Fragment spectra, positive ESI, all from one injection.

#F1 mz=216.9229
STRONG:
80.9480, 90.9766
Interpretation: Reads as salt cluster ion (C2H2O4ClNa4+). This scan alone may not settle the call. Elutes at 11.8 min.

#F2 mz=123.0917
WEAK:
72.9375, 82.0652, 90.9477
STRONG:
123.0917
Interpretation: Composition C7H11N2+; not identified further. Elutes at 11.8 min.

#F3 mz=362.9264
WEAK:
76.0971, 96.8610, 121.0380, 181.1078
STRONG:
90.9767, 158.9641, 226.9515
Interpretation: Reads as salt cluster ion (C5H5O10Na6+). Elutes at 9.6 min.

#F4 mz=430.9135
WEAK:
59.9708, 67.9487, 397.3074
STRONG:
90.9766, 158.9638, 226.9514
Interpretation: Reads as salt cluster ion (C6H6O12Na7+). Elutes at 11.4 min.

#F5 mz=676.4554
WEAK:
61.0494, 105.0536 [C4H9O3+], 124.0305, 162.0194, 221.2733, 316.3523, 336.9951, 664.2832
STRONG:
420.2147 [C24H31NNaO4+], 676.4518 [C40H63NNaO6+ precursor]
Interpretation: Ion formula probably C40H63NNaO6+. This ion alone may not settle the call. Elutes at 8.4 min.

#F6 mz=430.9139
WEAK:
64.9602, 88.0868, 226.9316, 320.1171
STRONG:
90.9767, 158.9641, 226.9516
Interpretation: Reads as salt cluster ion (C6H6O12Na7+). Elutes at 10.3 min.

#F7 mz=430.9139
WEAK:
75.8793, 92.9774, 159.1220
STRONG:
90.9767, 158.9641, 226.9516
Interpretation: Reads as salt cluster ion (C6H6O12Na7+). Elutes at 10.0 min.

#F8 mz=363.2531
WEAK:
69.0701 [C5H9+], 123.0202, 158.9641
STRONG:
57.0703 [C4H9+], 90.9769, 149.0233 [C8H5O3+]
Interpretation: Tentatively Diheptyl phthalate, CCCCCCCOC(=O)c1ccccc1C(=O)OCCCCCCC or a related isomer (C22H34O4, [M+H]+). Likely class: Benzene and substituted derivatives. Elutes at 8.5 min.
Ranked candidates for C22H34O4 [M+H]+: Diisoheptyl phthalate, CC(C)CCCCOC(=O)c1ccccc1C(=O)OCCCCC(C)C, p=0.30; Diheptyl phthalate, CCCCCCCOC(=O)c1ccccc1C(=O)OCCCCCCC, p=0.13; bis(4,4-dimethylpentyl) benzene-1,2-dicarboxylate, CC(C)(C)CCCOC(=O)c1ccccc1C(=O)OCCCC(C)(C)C, p=0.08; bis(2-ethylpentyl) benzene-1,2-dicarboxylate, CCCC(CC)COC(=O)c1ccccc1C(=O)OCC(CC)CCC, p=0.05; bis(4-methylhexyl) benzene-1,2-dicarboxylate, CCC(C)CCCOC(=O)c1ccccc1C(=O)OCCCC(C)CC, p=0.05; not listed, p=0.39

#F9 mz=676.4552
WEAK:
91.8682, 180.0417, 362.3323, 398.2326 [C24H32NO4+], 557.3186, 588.2032
STRONG:
162.0196, 420.2151 [C24H31NNaO4+], 676.4528 [C40H63NNaO6+ precursor]
Interpretation: Ion formula probably C40H63NNaO6+. This ion alone may not settle the call. Elutes at 8.7 min.

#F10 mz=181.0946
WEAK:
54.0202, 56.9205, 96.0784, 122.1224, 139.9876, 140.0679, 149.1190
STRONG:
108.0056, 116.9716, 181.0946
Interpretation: Ion formula probably C7H14N2NaO2+. Elutes at 9.4 min.

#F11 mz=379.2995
WEAK:
57.9600, 81.0703 [C6H9+], 105.9446, 119.8459, 224.8987, 253.1591 [C18H21O+], 267.1744 [C19H23O+]
STRONG:
69.0701 [C5H9+], 268.1820 [C19H24O+•], 379.2995 [C27H39O+ precursor]
Interpretation: Ion formula probably C27H39O+. This scan alone may not settle the call. Elutes at 9.5 min.

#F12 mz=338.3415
STRONG:
57.0703 [C4H9+], 69.0702 [C5H9+], 71.0858 [C5H11+], 81.0699 [C6H9+], 83.0856 [C6H11+], 95.0854 [C7H11+], 97.1012 [C7H13+], 111.1167 [C8H15+], 135.1167 [C10H15+], 338.3417 [C22H44NO+ precursor]
Interpretation: Likely formula C22H43NO ([M+H]+, ion C22H44NO+). Likely class: Fatty Acyls. Elutes at 9.1 min.

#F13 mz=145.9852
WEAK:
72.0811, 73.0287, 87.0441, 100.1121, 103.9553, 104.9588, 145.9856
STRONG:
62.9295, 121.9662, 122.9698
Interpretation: Reads as inorganic or metal-containing ion. Elutes at 11.8 min.

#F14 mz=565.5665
WEAK:
409.6775, 546.3176, 549.4026, 565.5710 [C36H73N2O2+ precursor]
STRONG:
281.2952 [C18H37N2+], 282.2790 [C18H36NO+], 299.3057 [C18H39N2O+], 309.3261 [C20H41N2+], 310.3101 [C20H40NO+], 327.3372 [C20H43N2O+]
Interpretation: [M+H]+ of C36H72N2O2; probably N-[2-(hexadecanoylamino)ethyl]octadecanamide, CCCCCCCCCCCCCCCCCC(=O)NCCNC(=O)CCCCCCCCCCCCCCC or a near isomer. Likely class: Fatty Acyls. Elutes at 10.7 min.
Ranked candidates for C36H72N2O2 [M+H]+: N-[2-(hexadecanoylamino)ethyl]octadecanamide, CCCCCCCCCCCCCCCCCC(=O)NCCNC(=O)CCCCCCCCCCCCCCC, p=0.73; not listed, p=0.27

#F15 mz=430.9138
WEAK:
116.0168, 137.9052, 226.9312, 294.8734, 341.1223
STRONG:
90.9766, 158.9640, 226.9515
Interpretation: Reads as salt cluster ion (C6H6O12Na7+). Elutes at 9.6 min.

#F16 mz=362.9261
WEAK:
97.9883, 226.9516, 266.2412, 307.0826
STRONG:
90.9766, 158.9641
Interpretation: Reads as salt cluster ion (C5H5O10Na6+). Elutes at 11.4 min.

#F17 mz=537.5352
WEAK:
191.8387, 205.1480, 236.8728, 330.9670, 336.3614, 356.1584, 537.5361 [C34H69N2O2+ precursor]
STRONG:
281.2946 [C18H37N2+], 282.2792 [C18H36NO+], 299.3056 [C18H39N2O+]
Interpretation: [M+H]+ of C34H68N2O2; probably N-[2-(hexadecanoylamino)ethyl]hexadecanamide, CCCCCCCCCCCCCCCC(=O)NCCNC(=O)CCCCCCCCCCCCCCC or a near isomer. Likely class: Fatty Acyls. Elutes at 8.6 min.
Ranked candidates for C34H68N2O2 [M+H]+: N-[2-(hexadecanoylamino)ethyl]hexadecanamide, CCCCCCCCCCCCCCCC(=O)NCCNC(=O)CCCCCCCCCCCCCCC, p=0.72; 2-hexyl-N-[2-(2-hexyldecanoylamino)ethyl]decanamide, CCCCCCCCC(CCCCCC)C(=O)NCCNC(=O)C(CCCCCC)CCCCCCCC, p=0.04; not listed, p=0.24

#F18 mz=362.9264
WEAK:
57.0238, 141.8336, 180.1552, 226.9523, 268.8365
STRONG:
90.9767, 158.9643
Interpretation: Reads as salt cluster ion (C5H5O10Na6+). Elutes at 10.3 min.

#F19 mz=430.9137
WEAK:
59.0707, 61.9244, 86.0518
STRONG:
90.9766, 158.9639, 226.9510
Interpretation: Reads as salt cluster ion (C6H6O12Na7+). Elutes at 11.1 min.

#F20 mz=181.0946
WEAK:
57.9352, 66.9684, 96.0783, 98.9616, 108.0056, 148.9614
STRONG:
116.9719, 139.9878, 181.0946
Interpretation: Ion formula probably C7H14N2NaO2+. Some main peaks are unassigned, so the spectrum may be mixed. Elutes at 11.6 min.

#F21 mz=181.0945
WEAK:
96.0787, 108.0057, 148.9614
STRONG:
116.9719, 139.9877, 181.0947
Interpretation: Ion formula probably C7H14N2NaO2+. Some main peaks are unassigned, so the spectrum may be mixed. Elutes at 11.3 min.

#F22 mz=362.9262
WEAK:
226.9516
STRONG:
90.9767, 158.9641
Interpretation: Reads as salt cluster ion (C5H5O10Na6+). Elutes at 11.8 min.

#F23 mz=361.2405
WEAK:
57.0703, 57.8994, 71.0858, 89.0055 [C3H5OS+], 115.9508, 175.0424 [C7H11O3S+], 227.8812
STRONG:
55.0183 [C3H3O+], 115.0210 [C5H7OS+], 143.0160 [C6H7O2S+]
Interpretation: Tentatively methyl 3-(3-dodecoxy-3-oxopropyl)sulfanylpropanoate, CCCCCCCCCCCCOC(=O)CCSCCC(=O)OC or a related isomer (C19H36O4S, [M+H]+). Likely class: Carboxylic acids and derivatives. Elutes at 8.4 min.
Ranked candidates for C19H36O4S [M+H]+: methyl 3-(3-dodecoxy-3-oxopropyl)sulfanylpropanoate, CCCCCCCCCCCCOC(=O)CCSCCC(=O)OC, p=0.68; not listed, p=0.32

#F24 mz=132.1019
WEAK:
86.0963, 89.0020, 103.9555
STRONG:
60.0812 [C3H10N+ (C3H4O2 lost)], 62.9295, 73.0287 [C3H5O2+ (C3H9N lost)], 121.9661, 132.1019 [C6H14NO2+ precursor]
Interpretation: Likely formula C6H14NO2 ([M]+, ion C6H14NO2+). Likely class: Organonitrogen compounds. Elutes at 11.8 min.
Ranked candidates: 2-formyloxyethyl(trimethyl)azanium, C[N+](C)(C)CCOC=O as [M]+, p=0.44; Beta-alanine betaine, C[N+](C)(C)CCC(=O)[O-] as [M+H]+, p=0.11; not listed, p=0.45

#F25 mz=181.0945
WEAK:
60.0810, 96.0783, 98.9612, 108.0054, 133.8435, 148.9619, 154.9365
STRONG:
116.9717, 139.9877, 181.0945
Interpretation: Ion formula probably C7H14N2NaO2+. Elutes at 10.9 min.

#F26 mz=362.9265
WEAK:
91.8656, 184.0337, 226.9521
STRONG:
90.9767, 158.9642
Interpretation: Reads as salt cluster ion (C5H5O10Na6+). Elutes at 9.9 min.

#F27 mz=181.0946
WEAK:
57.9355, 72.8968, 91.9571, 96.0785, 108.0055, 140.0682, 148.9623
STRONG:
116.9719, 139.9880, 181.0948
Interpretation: Ion formula probably C7H14N2NaO2+. Elutes at 9.0 min.

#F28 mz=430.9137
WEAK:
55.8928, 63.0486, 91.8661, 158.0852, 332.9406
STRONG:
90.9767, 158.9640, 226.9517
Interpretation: Reads as salt cluster ion (C6H6O12Na7+). Elutes at 10.7 min.

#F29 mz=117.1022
WEAK:
75.1000
STRONG:
72.0447 [C3H6NO+ (C2H7N lost)], 74.0967 [C4H12N+ (HNCO lost)], 100.0758 [C5H10NO+ (NH3 lost)], 117.1024 [C5H13N2O+ precursor]
Interpretation: Likely 1,1-diethylurea, CCN(CC)C(N)=O (C5H12N2O, [M+H]+). Likely class: Organic carbonic acids and derivatives. Elutes at 11.7 min.
Ranked candidates for C5H12N2O [M+H]+: 1,1-diethylurea, CCN(CC)C(N)=O, p=0.75; not listed, p=0.25

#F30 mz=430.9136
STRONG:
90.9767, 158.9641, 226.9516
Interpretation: Reads as salt cluster ion (C6H6O12Na7+). Elutes at 11.8 min.

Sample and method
Source given for the study: environmental samples
Acquired on: Q Exactive
Method: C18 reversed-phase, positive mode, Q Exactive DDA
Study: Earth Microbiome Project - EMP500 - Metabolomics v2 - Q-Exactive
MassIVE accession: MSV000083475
